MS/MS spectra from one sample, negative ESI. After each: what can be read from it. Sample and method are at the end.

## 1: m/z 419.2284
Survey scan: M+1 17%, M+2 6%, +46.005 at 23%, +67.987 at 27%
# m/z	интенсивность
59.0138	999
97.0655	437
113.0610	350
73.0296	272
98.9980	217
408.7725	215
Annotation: Best ion formula, uncertain: C20H35O9-. Confidence 0.70. Retention time: 746 s. Energy setting: 30.
Peak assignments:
59.0138: C2H3O2-
73.0296: C3H5O2-
97.0655: C6H9O-
113.0610: C6H9O2-

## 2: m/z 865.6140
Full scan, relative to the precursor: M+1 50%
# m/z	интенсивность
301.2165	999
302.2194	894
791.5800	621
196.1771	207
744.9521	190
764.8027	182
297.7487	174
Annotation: Best ion formula, uncertain: C49H87NO9P-. What was isolated is the M+1 isotope of that ion. Retention time: 759 s. Energy setting: 30.

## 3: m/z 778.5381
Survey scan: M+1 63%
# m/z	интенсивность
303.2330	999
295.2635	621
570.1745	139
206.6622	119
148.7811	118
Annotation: Composition C44H77NO8P-; not identified further. Class: Glycerophospholipids. Confidence 0.94. Retention time: 781 s. Energy setting: 30.
Peak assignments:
295.2635: C19H35O2-
303.2330: C20H31O2-

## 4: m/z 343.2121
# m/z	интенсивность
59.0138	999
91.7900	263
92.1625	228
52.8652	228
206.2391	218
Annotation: Composition C18H31O6-; not identified further. A better scan would help confirm this. Confidence 0.97. The spectrum may be mixed. Retention time: 784 s. Energy setting: 30.
Peak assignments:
59.0138: C2H3O2-

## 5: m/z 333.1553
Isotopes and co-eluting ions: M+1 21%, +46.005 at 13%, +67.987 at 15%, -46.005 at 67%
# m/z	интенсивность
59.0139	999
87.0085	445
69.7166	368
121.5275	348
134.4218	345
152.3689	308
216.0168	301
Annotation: Best ion formula, uncertain: C15H25O8-. Much of the strong signal is not assigned to this ion. Retention time: 791 s. Energy setting: 30.

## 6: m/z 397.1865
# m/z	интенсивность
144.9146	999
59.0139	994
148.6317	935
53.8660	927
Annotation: Best ion formula, uncertain: C20H29O8-. This ion alone may not settle the call. Much of the strong signal is not assigned to this ion. The spectrum may be mixed. Retention time: 793 s. Energy setting: 30.

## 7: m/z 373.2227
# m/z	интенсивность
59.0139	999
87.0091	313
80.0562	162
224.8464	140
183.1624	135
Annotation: Best ion formula, uncertain: C19H33O7-. Confidence 0.86. The spectrum may be mixed. Retention time: 802 s. Energy setting: 30.
Peak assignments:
59.0139: C2H3O2-
87.0091: C3H3O3-

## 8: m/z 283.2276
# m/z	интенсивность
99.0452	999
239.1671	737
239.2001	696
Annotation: Best ion formula, uncertain: C17H31O3-. The spectrum may be mixed. Retention time: 837 s. Energy setting: 30.

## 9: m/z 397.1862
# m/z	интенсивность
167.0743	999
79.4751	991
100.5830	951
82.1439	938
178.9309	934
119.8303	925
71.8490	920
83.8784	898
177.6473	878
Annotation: Best ion formula, uncertain: C20H29O8-. This ion alone may not settle the call. Much of the strong signal is not assigned to this ion. The spectrum may be mixed. Retention time: 839 s. Energy setting: 30.

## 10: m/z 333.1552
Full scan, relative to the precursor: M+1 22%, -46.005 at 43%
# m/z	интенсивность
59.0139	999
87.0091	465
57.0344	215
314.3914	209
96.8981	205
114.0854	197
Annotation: Best ion formula, uncertain: C15H25O8-. Confidence 0.57. Retention time: 840 s. Energy setting: 30.
Peak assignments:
57.0344: C3H5O-
59.0139: C2H3O2-
87.0091: C3H3O3-

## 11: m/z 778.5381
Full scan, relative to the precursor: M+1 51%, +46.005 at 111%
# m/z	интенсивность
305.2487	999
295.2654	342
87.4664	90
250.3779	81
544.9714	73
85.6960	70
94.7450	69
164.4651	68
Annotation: C44H77NO8P-; most likely C44H78NO8P as [M-H]-. No structure assigned. Class: Glycerophospholipids. Confidence 0.71. Retention time: 842 s. Energy setting: 30.
Possible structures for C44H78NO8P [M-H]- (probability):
CCC=CCC=CCC=CCCCCCCCCCC(=O)OCC(O)COP(=O)(O)OCCNC(=O)CCCCCCCC=CCC=CCCCCCC: 0.09
PE-NMe(18:2(9Z,12Z)/20:3(5Z,8Z,11Z)), CCCCCC=CCC=CCCCCCCCC(=O)OCC(COP(=O)(O)OCCNC)OC(=O)CCCC=CCC=CCC=CCCCCCCCC: 0.05
PE-NMe(18:2(9Z,12Z)/20:3(8Z,11Z,14Z)), CCCCCC=CCC=CCC=CCCCCCCC(=O)OC(COC(=O)CCCCCCCC=CCC=CCCCCC)COP(=O)(O)OCCNC: 0.04
something else: 0.82
Peak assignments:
305.2487: C20H33O2-

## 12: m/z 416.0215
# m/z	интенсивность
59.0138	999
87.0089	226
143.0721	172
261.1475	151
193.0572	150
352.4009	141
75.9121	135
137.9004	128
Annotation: Formula: undetermined. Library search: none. The spectrum may be mixed. Retention time: 842 s. Energy setting: 30.

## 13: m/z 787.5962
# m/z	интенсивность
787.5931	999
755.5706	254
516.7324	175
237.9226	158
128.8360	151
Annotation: Best ion formula, uncertain: C43H84N2O8P-. Retention time: 851 s. Energy setting: 30.

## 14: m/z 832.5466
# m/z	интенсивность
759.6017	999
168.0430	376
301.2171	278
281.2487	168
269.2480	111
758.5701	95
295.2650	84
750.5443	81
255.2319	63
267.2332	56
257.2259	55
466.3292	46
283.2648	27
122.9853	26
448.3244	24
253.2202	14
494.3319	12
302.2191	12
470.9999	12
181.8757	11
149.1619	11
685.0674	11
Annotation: Best ion formula, uncertain: C45H80NNaO9P-. This ion alone may not settle the call. Much of the strong signal is not assigned to this ion. The spectrum may be mixed. Retention time: 855 s. Energy setting: 30.

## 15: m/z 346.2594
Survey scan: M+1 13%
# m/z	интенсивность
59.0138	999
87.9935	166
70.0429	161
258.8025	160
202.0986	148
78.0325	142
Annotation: Best ion formula, uncertain: C18H36NO5-. Confidence 0.65. Retention time: 855 s. Energy setting: 30.
Peak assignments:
59.0138: C2H3O2-

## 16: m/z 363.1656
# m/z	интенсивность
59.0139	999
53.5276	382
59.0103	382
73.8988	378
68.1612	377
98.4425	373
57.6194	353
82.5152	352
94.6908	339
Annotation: Composition C16H27O9-; not identified further. This ion alone may not settle the call. Much of the strong signal is not assigned to this ion. The spectrum may be mixed. Retention time: 861 s. Energy setting: 30.

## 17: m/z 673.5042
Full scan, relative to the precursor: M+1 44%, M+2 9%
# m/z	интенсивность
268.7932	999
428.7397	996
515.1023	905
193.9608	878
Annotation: Reads as inorganic or metal-containing ion. Confidence 0.65. Retention time: 867 s. Energy setting: 30.

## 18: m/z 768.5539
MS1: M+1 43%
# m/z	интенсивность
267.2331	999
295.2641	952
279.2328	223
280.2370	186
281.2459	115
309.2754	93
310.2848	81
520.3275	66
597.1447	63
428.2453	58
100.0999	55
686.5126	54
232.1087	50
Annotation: C43H79NO8P-; most likely C43H80NO8P as [M-H]-. No structure assigned. Class: Glycerophospholipids. Confidence 0.88. Retention time: 870 s. Energy setting: 30.
Peak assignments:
267.2331: C17H31O2-
279.2328: C18H31O2-
295.2641: C19H35O2-
686.5126: C38H73NO7P- (loss of C5H6O)

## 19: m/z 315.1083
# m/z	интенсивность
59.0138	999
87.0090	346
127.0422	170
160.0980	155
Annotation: Best ion formula, uncertain: C14H19O8-. Confidence 0.88. The spectrum may be mixed. Retention time: 875 s. Energy setting: 30.
Peak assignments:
59.0138: C2H3O2-
87.0090: C3H3O3-

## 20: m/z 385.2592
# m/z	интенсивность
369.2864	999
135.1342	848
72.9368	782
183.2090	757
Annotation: Best ion formula, uncertain: C21H37O6-. A better scan would help confirm this. Much of the strong signal is not assigned to this ion. The spectrum may be mixed. Retention time: 880 s. Energy setting: 30.

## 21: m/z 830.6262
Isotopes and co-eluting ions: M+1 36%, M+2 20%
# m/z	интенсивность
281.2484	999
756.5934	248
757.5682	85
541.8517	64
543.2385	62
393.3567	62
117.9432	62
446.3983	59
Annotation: Likely the lipid PE O-40:2 (C45H88NO7P, [M+HCOO]-). Confidence 0.75. Retention time: 882 s. Energy setting: 30.
Peak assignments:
281.2484: C18H33O2-

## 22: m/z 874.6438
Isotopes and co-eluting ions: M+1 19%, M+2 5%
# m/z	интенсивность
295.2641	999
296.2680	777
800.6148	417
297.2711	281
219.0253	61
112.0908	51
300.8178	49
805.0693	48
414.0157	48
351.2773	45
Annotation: Best ion formula, uncertain: C48H91NO10P-. What was isolated is the M+2 isotope of that ion. Retention time: 907 s. Energy setting: 30.

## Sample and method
MS platform: Thermo Orbitrap ID-X Tribrid
This injection: method: negative mode lipidomics, C18; run type: pooled QC; material: Worms; chromatography: Reversed phase; Thermo Accucore Vanquish C18+ UHPLC (100 x 2.1mm, 1.5um)
Data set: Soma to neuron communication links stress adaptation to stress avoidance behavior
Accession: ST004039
